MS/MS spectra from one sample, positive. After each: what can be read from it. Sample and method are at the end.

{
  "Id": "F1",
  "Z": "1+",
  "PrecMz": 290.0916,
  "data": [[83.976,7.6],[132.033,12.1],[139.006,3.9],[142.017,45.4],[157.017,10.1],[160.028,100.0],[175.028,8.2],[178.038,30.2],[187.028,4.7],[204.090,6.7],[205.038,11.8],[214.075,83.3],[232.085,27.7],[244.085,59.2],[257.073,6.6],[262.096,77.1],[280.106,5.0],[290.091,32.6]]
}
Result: Reads as metal adduct ion. Eluted at 0.6 min.

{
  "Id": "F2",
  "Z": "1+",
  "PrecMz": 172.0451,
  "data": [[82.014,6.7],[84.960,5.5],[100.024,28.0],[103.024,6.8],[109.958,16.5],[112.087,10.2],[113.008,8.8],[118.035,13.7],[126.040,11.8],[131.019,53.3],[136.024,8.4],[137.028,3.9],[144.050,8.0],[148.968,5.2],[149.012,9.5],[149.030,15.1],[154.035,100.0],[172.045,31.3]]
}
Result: Reads as magnesium adduct ion (MgC5H10NO4+). Eluted at 0.6 min.

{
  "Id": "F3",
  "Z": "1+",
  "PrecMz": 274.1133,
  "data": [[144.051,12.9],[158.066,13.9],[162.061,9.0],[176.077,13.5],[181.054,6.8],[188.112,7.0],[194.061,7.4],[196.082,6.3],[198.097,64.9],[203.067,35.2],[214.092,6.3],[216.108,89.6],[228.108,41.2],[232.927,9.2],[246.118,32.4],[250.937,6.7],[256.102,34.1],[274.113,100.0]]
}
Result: Neutral losses: H2O to 256.102, CO to 246.118, CH2O2 to 228.108. Eluted at 0.6 min.

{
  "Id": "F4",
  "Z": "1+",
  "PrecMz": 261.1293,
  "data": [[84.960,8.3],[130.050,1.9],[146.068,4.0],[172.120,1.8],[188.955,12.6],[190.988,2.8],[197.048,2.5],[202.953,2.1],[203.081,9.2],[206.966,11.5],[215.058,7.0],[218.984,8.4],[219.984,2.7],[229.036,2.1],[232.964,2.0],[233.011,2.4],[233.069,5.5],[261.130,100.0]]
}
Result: Reads as calcium adduct ion (CaC10H25N2OS+). Eluted at 0.6 min.

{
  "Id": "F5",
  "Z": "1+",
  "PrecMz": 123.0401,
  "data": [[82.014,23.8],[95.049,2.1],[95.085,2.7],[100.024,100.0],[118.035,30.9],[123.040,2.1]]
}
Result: Reads as magnesium adduct ion (MgC4H7N2O+). Eluted at 0.6 min.

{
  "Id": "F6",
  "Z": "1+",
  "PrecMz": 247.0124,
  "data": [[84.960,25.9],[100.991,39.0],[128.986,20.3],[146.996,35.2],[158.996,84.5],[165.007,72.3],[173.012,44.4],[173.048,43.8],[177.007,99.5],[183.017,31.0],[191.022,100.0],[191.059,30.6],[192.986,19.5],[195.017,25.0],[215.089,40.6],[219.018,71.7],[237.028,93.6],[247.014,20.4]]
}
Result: Reads as metal adduct ion. Eluted at 0.6 min.

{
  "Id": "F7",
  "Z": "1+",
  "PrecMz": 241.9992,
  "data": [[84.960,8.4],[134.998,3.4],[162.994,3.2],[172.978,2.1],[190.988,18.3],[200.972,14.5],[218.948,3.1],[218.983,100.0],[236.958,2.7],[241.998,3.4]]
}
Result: Reads as inorganic or metal-containing ion. Eluted at 0.6 min.

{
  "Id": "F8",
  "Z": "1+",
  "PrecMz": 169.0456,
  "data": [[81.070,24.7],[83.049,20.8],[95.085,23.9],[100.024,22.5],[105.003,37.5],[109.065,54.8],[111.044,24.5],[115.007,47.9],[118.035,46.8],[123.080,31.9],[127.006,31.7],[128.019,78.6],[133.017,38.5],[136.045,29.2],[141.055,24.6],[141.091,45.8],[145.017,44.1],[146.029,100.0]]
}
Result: Reads as magnesium adduct ion (MgC5H9N2O3+). This scan alone may not settle the call. Eluted at 0.6 min.

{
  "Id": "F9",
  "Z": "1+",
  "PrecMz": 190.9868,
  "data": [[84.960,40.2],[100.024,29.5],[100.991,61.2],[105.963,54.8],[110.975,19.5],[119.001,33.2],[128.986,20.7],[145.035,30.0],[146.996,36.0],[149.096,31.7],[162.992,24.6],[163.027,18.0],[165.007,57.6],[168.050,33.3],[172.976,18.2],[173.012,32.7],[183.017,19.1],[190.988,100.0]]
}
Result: Neutral losses: H2O to 172.976, CO to 162.992, CO2 to 146.996. Eluted at 0.6 min.

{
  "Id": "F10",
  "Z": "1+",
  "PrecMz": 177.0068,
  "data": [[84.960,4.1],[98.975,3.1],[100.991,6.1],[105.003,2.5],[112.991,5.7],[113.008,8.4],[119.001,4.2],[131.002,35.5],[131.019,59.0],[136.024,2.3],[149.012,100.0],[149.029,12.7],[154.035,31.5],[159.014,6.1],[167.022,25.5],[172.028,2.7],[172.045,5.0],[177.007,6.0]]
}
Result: Neutral losses: CO to 149.012, CH2O2 to 131.002. Eluted at 0.6 min.

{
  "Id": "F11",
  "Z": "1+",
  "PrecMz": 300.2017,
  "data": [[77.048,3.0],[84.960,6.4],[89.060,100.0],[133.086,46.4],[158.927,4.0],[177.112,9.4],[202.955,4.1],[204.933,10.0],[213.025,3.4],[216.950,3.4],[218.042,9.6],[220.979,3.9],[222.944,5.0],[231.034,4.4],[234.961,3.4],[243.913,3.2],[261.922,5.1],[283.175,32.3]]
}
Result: Likely Hexaethylene glycol, OCCOCCOCCOCCOCCOCCO (C12H26O7, [M+NH4]+). Eluted at 0.6 min.
Structure candidates for C12H26O7 [M+NH4]+, most likely first: Hexaethylene glycol, OCCOCCOCCOCCOCCOCCO, p=0.78; none of these, p=0.22
Assigned peaks: m/z 283.175 C12H27O7+ (loss of NH3); m/z 89.060 C4H9O2+

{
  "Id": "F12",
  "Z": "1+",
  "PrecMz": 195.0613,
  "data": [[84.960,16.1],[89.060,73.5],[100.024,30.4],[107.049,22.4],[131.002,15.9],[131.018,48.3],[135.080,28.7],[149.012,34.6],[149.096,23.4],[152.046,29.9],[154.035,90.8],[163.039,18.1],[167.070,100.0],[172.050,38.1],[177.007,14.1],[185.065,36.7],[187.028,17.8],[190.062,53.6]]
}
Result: By mass alone: 89.060 C4H9O2+. Often a marker: 89.060 (polyethylene glycol unit); isomers are possible. Eluted at 0.7 min.

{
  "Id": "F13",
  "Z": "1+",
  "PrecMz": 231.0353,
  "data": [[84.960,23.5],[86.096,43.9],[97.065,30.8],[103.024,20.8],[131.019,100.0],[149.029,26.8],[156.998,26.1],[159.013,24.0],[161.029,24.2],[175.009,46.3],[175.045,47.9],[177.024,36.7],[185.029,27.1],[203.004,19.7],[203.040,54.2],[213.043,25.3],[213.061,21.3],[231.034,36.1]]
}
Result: Neutral losses: CO to 203.040, C2H4 to 203.004, CH2O2 to 185.029. Eluted at 0.7 min.

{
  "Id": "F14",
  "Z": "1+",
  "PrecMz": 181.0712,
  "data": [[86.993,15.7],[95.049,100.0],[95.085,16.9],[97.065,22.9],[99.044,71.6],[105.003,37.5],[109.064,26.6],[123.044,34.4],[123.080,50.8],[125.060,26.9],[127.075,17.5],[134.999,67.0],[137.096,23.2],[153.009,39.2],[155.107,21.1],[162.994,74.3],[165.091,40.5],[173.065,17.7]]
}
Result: The ion is C7H9N4O2+. This scan alone may not settle the call. Some main peaks are unassigned, so the spectrum may be mixed. Eluted at 0.7 min.

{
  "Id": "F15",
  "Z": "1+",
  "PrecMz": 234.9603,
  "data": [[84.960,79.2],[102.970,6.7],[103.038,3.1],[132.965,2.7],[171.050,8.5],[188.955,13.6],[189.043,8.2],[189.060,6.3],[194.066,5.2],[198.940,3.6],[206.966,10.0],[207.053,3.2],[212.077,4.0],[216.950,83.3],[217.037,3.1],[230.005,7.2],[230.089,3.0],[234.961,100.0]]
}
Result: Reads as inorganic or metal-containing ion. Eluted at 0.7 min.

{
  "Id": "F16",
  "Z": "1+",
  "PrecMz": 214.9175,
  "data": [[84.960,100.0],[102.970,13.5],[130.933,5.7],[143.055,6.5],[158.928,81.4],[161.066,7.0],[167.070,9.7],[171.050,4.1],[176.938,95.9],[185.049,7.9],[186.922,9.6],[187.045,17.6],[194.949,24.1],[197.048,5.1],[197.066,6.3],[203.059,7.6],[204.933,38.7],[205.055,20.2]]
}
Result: Reads as inorganic or metal-containing ion. Eluted at 0.7 min.

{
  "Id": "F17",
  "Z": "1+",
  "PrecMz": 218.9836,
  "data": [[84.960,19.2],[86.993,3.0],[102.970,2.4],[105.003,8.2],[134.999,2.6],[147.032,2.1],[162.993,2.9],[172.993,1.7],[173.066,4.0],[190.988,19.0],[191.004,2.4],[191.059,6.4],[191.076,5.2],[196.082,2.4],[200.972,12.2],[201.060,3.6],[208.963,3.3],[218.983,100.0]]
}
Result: Ion formula probably C7H4N2NaO3S+. The call may need more than this one scan. Eluted at 0.7 min.
Assigned peaks: m/z 218.983 C7H4N2NaO3S+ (precursor); m/z 190.988 C6H4N2NaO2S+ (loss of CO); m/z 162.993 C5H4N2NaOS+ (loss of C2O2); m/z 134.999 C4H4N2NaS+ (loss of C3O3)

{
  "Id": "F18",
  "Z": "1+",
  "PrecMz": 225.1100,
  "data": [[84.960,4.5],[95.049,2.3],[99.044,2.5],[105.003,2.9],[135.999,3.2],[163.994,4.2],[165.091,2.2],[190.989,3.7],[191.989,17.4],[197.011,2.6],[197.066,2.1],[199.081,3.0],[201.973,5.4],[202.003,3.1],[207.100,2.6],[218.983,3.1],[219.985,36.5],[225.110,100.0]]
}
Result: Ion formula probably C10H18NaO4+. This scan alone may not settle the call. Eluted at 0.7 min.

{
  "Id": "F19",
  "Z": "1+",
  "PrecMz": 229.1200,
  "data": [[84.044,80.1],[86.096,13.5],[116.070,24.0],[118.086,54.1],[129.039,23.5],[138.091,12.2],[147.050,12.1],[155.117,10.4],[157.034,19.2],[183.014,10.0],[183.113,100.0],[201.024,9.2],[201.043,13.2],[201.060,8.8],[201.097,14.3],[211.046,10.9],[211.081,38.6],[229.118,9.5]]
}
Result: By mass alone: 118.086 C5H12NO2+, 116.070 C5H10NO2+, 86.096 C5H12N+, 84.044 C4H6NO+. Often a marker: 84.044 (glutamate or glutamine fragment); isomers are possible. Eluted at 0.7 min.

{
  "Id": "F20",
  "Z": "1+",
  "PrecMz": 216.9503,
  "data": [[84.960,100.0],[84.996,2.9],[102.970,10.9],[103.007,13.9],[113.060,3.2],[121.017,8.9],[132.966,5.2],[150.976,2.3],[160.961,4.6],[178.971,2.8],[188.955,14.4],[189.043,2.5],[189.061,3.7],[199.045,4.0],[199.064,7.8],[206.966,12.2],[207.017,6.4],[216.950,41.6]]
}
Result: Reads as inorganic or metal-containing ion. Eluted at 0.8 min.

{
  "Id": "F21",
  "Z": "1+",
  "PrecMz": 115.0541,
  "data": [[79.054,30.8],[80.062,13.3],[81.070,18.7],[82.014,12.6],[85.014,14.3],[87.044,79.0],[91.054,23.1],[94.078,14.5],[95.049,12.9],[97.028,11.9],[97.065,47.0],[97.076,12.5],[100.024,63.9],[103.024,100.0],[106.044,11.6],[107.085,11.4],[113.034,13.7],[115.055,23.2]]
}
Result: Neutral losses: HF to 95.049. By mass alone: 95.049 C6H7O+. Eluted at 0.8 min.

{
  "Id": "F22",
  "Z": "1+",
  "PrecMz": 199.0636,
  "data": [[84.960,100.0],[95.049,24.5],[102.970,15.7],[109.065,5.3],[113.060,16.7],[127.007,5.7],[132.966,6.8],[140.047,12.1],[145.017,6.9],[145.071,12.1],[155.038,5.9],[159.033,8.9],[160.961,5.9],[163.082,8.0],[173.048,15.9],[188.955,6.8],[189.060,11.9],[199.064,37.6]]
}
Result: By mass alone: 109.065 C7H9O+, 95.049 C6H7O+. Eluted at 0.9 min.

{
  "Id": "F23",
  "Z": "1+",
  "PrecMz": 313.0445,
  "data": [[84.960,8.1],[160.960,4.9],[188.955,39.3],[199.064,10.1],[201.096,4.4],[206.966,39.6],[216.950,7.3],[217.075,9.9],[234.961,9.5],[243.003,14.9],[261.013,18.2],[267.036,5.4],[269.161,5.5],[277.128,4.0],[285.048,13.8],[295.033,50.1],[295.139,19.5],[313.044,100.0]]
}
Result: Neutral losses: H2O to 295.033. Tentative formulas, best first: C18H14ClOS+ 0.18. Eluted at 0.9 min.

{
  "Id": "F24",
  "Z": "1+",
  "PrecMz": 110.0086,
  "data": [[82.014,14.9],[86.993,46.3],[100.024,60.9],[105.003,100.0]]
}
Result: Reads as magnesium adduct ion (MgC3H4NO2+). Eluted at 0.9 min.

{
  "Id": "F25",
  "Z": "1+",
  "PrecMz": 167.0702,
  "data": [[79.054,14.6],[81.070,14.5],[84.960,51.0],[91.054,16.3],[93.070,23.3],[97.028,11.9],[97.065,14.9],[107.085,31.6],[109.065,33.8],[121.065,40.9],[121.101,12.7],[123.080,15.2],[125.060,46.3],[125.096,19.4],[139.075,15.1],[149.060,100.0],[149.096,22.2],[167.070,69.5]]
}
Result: C9H11O3+; most likely C9H10O3 as [M+H]+. No structure assigned. Eluted at 1.0 min.
Assigned peaks: m/z 167.070 C9H11O3+ (precursor); m/z 149.060 C9H9O2+ (loss of H2O); m/z 139.075 C8H11O2+ (loss of CO); m/z 125.060 C7H9O2+ (loss of C2H2O); m/z 123.080 C8H11O+ (loss of CO2); m/z 121.065 C8H9O+ (loss of CH2O2); m/z 109.065 C7H9O+ (loss of C2H2O2); m/z 97.065 C6H9O+ (loss of C3H2O2); m/z 97.028 C5H5O2+ (loss of C4H6O); m/z 93.070 C7H9+ (loss of C2H2O3); m/z 91.054 C7H7+ (loss of C2H4O3); m/z 81.070 C6H9+ (loss of C3H2O3); m/z 79.054 C6H7+ (loss of C3H4O3)

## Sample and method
Organism listed for the study: Homo sapiens
Mass spectrometer: Q Exactive
Extract: ethanol
Material: surface swab
Setting: house
Study: Homechem LCMS data
Tags: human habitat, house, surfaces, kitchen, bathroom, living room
